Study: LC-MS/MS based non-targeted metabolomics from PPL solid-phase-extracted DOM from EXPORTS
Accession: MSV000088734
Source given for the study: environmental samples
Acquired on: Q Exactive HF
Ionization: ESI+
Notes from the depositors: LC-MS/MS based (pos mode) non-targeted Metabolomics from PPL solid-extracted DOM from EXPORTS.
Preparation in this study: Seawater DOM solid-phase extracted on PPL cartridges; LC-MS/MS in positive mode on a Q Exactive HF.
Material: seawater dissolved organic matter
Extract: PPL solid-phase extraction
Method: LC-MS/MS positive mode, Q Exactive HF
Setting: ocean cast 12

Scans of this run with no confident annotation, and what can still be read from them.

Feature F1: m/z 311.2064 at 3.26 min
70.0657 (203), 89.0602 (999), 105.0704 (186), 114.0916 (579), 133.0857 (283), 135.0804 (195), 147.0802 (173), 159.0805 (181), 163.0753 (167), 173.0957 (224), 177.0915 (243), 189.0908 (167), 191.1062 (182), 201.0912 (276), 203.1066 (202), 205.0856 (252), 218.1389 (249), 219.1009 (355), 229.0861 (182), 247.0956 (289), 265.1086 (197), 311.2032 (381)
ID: By mass alone: 114.0916 C6H12NO+, 105.0704 C8H9+, 89.0602 C4H9O2+, 70.0657 C4H8N+. No formula scored well. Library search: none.

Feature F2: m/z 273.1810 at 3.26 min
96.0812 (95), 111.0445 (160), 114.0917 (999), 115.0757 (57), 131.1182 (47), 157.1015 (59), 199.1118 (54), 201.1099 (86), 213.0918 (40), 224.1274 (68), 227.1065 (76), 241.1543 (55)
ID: Ion C13H25N2O4+, likely [M+H]+ of C13H24N2O4; structure open. Class: Fatty Acyls. (p = 0.94).
Candidates for C13H24N2O4 [M+H]+, with the chance of each: NC(=O)CCCCCNC(=O)CCCCCC(=O)O (in silico) 7%; COC(=O)CCCCC(=O)NCCCCCC(N)=O (in silico) 5%; not listed 88%
Annotated peaks: m/z 157.1015 C12H13+; m/z 131.1182 C6H15N2O+; m/z 115.0757 C6H11O2+; m/z 114.0917 C6H12NO+; m/z 111.0445 C6H7O2+; m/z 96.0812 C6H10N+

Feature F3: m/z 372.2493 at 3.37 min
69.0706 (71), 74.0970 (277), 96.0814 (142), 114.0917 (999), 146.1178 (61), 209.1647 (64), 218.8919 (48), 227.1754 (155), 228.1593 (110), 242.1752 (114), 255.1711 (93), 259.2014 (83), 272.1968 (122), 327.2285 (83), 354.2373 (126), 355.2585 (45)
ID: Ion C18H34N3O5+, likely [M+H]+ of C18H33N3O5; structure open. (p = 0.85).
Annotated peaks: m/z 327.2285 C17H31N2O4+ (loss of CH3NO); m/z 272.1968 C13H26N3O3+; m/z 255.1711 C13H23N2O3+; m/z 242.1752 C13H24NO3+; m/z 228.1593 C12H22NO3+; m/z 227.1754 C12H23N2O2+; m/z 209.1647 C12H21N2O+; m/z 146.1178 C7H16NO2+; m/z 114.0917 C6H12NO+; m/z 96.0814 C6H10N+; m/z 74.0970 C4H12N+; m/z 69.0706 C5H9+

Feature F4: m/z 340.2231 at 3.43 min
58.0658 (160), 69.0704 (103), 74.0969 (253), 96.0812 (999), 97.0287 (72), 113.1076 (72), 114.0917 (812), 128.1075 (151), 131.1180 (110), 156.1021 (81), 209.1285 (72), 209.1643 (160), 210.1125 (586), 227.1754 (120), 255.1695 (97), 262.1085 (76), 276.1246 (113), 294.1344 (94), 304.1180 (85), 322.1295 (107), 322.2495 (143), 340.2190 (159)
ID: Ion C17H30N3O4+, likely [M+H]+ of C17H29N3O4; structure open. (p = 0.84).
Candidates for C17H29N3O4 [M+H]+, with the chance of each: 6-[6-[[(Z)-4-oxopent-2-enoyl]amino]hexanoylamino]hexanamide, CC(=O)C=CC(=O)NCCCCCC(=O)NCCCCCC(N)=O 55%; not listed 45%
Annotated peaks: m/z 227.1754 C12H23N2O2+; m/z 210.1125 C11H16NO3+; m/z 209.1285 C11H17N2O2+; m/z 156.1021 C8H14NO2+; m/z 131.1180 C6H15N2O+; m/z 128.1075 C7H14NO+; m/z 114.0917 C6H12NO+; m/z 113.1076 C6H13N2+; m/z 97.0287 C5H5O2+; m/z 96.0812 C6H10N+; m/z 74.0969 C4H12N+; m/z 69.0704 C5H9+; m/z 58.0658 C3H8N+

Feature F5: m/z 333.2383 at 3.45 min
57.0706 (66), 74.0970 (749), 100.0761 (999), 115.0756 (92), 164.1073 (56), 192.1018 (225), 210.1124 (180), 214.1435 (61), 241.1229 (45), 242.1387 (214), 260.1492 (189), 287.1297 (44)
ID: Tentative composition C16H33N2O5+. (p = 0.67).
Annotated peaks: m/z 260.1492 C12H22NO5+ (loss of C4H11N); m/z 164.1073 C10H14NO+; m/z 115.0756 C6H11O2+; m/z 100.0761 C5H10NO+; m/z 74.0970 C4H12N+; m/z 57.0706 C4H9+

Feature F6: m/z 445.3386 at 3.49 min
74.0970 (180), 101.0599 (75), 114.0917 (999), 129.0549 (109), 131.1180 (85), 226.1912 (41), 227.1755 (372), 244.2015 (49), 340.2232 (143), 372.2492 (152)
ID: By mass alone: 131.1180 C6H15N2O+, 129.0549 C6H9O3+, 114.0917 C6H12NO+, 101.0599 C5H9O2+, 74.0970 C4H12N+. Formula candidates: C22H45N4O5+, score 0.08. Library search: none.

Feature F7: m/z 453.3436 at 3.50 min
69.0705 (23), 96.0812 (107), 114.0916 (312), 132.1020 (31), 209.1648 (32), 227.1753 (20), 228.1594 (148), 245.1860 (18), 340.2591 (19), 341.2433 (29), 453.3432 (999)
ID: [M+H]+ of C24H44N4O4, probably O=C1CCCCCNC(=O)CCCCCNC(=O)CCCCCNC(=O)CCCCCN1. Class: Lactams. A better scan would help confirm this. (p = 0.73).
Candidates for C24H44N4O4 [M+H]+, with the chance of each: O=C1CCCCCNC(=O)CCCCCNC(=O)CCCCCNC(=O)CCCCCN1 73%; not listed 27%
Annotated peaks: m/z 453.3432 precursor; m/z 245.1860 C12H25N2O3+; m/z 228.1594 C12H22NO3+; m/z 227.1753 C12H23N2O2+; m/z 209.1648 C12H21N2O+; m/z 132.1020 C6H14NO2+; m/z 114.0916 C6H12NO+; m/z 96.0812 C6H10N+; m/z 69.0705 C5H9+

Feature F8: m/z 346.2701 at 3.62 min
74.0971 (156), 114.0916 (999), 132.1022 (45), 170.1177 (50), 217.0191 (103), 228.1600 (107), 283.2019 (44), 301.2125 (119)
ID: Tentative composition C17H36N3O4+. (p = 0.84).
Annotated peaks: m/z 301.2125 C15H29N2O4+ (loss of C2H7N); m/z 283.2019 C15H27N2O3+ (loss of C2H9NO); m/z 228.1600 C12H22NO3+; m/z 170.1177 C9H16NO2+; m/z 132.1022 C6H14NO2+; m/z 114.0916 C6H12NO+; m/z 74.0971 C4H12N+
